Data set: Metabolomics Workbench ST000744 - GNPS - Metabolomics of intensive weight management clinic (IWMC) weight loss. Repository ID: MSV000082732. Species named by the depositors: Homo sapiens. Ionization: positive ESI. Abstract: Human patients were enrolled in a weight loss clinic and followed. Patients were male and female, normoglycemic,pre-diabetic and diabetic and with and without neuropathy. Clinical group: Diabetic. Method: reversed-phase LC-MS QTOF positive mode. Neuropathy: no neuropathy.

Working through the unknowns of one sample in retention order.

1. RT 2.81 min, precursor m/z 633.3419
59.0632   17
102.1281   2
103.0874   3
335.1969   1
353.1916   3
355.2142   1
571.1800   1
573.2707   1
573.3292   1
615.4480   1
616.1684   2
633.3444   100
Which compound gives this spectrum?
Low-mass fragments fit 103.0874 C4H11N2O+, 102.1281 C6H16N+.

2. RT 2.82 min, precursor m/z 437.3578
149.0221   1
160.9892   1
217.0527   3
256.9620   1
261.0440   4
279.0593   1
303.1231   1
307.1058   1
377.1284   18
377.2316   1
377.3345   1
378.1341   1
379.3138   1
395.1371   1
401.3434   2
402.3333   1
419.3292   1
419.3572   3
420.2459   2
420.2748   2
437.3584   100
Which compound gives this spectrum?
Best ion formula, uncertain: C25H50NaO4+. This ion alone may not settle the call.

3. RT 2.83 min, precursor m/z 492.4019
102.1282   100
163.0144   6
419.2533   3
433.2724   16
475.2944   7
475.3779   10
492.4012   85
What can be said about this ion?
Low-mass fragments fit 102.1282 C6H16N+. Formula candidates: C30H54NO4+, score 0.63.

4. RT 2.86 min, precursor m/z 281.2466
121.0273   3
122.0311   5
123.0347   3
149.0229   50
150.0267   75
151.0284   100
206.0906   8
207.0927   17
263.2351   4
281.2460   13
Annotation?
Best ion formula, uncertain: C18H33O2+. May be an in-source fragment. Some main peaks are unassigned, so the spectrum may be mixed.

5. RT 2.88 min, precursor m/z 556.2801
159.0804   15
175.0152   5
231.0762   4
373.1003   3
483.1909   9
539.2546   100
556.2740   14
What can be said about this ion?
Precursor loses NH3 to 539.2546. Formula candidates: C30H39FN3O6+, score 0.15.

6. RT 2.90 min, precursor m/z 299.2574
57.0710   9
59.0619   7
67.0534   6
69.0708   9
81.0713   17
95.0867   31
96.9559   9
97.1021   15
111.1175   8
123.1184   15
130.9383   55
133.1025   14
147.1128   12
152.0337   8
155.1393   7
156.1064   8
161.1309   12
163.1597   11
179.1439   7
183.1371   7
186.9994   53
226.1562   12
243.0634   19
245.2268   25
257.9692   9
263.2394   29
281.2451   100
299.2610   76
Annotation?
Precursor loses 3 H2O to 245.2268. Low-mass fragments fit 111.1175 C8H15+, 97.1021 C7H13+, 69.0708 C5H9+.

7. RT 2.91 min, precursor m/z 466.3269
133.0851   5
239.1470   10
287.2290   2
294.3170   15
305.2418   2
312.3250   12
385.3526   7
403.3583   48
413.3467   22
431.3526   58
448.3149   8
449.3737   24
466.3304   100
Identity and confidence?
Composition C23H49NO6P+; not identified further.

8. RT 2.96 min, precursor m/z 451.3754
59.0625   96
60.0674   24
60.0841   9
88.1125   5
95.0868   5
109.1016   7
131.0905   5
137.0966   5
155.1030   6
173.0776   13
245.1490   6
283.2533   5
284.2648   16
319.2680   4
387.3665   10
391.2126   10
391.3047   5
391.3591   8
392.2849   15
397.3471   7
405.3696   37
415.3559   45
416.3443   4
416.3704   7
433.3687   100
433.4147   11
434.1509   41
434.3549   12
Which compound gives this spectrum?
Best ion formula, uncertain: C28H51O4+.

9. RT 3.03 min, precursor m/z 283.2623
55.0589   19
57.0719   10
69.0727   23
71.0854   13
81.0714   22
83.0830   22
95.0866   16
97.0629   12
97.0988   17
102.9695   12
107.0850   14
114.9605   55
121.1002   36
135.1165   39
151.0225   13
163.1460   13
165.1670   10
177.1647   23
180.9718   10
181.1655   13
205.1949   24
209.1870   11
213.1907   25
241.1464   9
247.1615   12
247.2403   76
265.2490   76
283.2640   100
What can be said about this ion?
Composition C18H35O2+; not identified further. A better scan would help confirm this.

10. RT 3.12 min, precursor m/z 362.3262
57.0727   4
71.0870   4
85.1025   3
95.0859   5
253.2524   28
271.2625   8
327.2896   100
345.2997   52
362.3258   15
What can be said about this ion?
Likely the lipid MG 17:0 (C20H40O4, [M+NH4]+).
Peaks: 362.3258 = precursor; 345.2997 = C20H41O4+ (NH3 lost); 327.2896 = C20H39O3+ (H2O + NH3 lost); 271.2625 = C17H35O2+ (C3H9NO2 lost); 253.2524 = C17H33O+ (C3H11NO3 lost); 95.0859 = C7H11+

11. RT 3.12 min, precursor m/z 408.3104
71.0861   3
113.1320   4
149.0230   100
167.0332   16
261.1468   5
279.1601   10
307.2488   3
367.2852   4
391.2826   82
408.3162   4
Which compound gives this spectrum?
Ion C24H42NO4+, likely [M+NH4]+ of C24H38O4; structure open. Class: Benzene and substituted derivatives.
Possible structures for C24H38O4 [M+NH4]+ (probability): Bis(2-ethylhexyl) terephthalate, CCCCC(CC)COC(=O)c1ccc(C(=O)OCC(CC)CCCC)cc1, p=0.30; bis(2-ethylhexyl) benzene-1,3-dicarboxylate, CCCCC(CC)COC(=O)c1cccc(C(=O)OCC(CC)CCCC)c1, p=0.09; dioctyl benzene-1,4-dicarboxylate, CCCCCCCCOC(=O)c1ccc(C(=O)OCCCCCCCC)cc1, p=0.06; bis(6-methylheptyl) benzene-1,3-dicarboxylate, CC(C)CCCCCOC(=O)c1cccc(C(=O)OCCCCCC(C)C)c1, p=0.04; dioctyl benzene-1,3-dicarboxylate, CCCCCCCCOC(=O)c1cccc(C(=O)OCCCCCCCC)c1, p=0.04; something else, p=0.47
Peaks: 391.2826 = C24H39O4+ (NH3 lost); 279.1601 = C16H23O4+ (C8H19N lost); 167.0332 = C8H7O4+; 149.0230 = C8H5O3+

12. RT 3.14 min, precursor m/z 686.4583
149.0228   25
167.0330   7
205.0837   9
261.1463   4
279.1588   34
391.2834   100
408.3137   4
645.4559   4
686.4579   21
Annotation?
Best ion formula, uncertain: C40H64NO8+. This ion alone may not settle the call.
Peaks: 686.4579 = precursor; 391.2834 = C24H39O4+; 279.1588 = C16H23O4+; 261.1463 = C16H21O3+; 167.0330 = C8H7O4+; 149.0228 = C8H5O3+

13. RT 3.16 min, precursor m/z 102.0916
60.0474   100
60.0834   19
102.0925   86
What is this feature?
Best ion formula, uncertain: C5H12NO+.

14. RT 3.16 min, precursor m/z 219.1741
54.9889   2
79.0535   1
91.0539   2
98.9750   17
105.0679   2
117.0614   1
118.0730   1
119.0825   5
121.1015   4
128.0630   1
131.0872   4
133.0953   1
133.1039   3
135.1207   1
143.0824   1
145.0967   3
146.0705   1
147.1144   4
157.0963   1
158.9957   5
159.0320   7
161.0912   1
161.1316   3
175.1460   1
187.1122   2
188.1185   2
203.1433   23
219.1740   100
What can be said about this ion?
Best ion formula, uncertain: C15H23O+. The call may need more than this one scan.

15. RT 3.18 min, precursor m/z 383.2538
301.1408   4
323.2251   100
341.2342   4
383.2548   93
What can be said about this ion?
Composition C20H40KO4+; not identified further. This ion alone may not settle the call.

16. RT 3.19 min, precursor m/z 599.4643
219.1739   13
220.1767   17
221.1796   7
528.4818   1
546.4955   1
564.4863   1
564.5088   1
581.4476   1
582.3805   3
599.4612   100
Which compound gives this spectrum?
Best ion formula, uncertain: C36H64NaO5+. This ion alone may not settle the call.

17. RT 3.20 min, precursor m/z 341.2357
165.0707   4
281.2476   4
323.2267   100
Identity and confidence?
Probably not a sample metabolite as such: calcium adduct ion, CaC18H37O3+.

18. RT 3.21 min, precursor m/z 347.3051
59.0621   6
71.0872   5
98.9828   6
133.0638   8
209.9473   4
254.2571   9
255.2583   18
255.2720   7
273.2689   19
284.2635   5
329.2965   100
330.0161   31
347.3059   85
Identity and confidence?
Ion C20H44O2P+, likely [M+H]+ of C20H43O2P; structure open.
Possible structures for C20H43O2P [M+H]+ (probability): didecylphosphinic acid, CCCCCCCCCCP(=O)(O)CCCCCCCCCC, p=0.39; 8-dihexylphosphoryloctan-1-ol, CCCCCCP(=O)(CCCCCC)CCCCCCCCO, p=0.04; something else, p=0.57

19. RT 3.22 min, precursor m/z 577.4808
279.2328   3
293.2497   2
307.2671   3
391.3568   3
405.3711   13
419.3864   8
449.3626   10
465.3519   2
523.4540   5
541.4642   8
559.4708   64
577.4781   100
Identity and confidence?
Best ion formula, uncertain: C36H65O5+.
Peaks: 577.4781 = precursor; 559.4708 = C36H63O4+ (H2O lost); 541.4642 = C36H61O3+ (2 H2O lost); 523.4540 = C36H59O2+ (3 H2O lost); 449.3626 = C28H49O4+ (C8H16O lost); 419.3864 = C28H51O2+ (C8H14O3 lost); 405.3711 = C27H49O2+ (C9H16O3 lost); 391.3568 = C26H47O2+ (C10H18O3 lost); 279.2328 = C18H31O2+
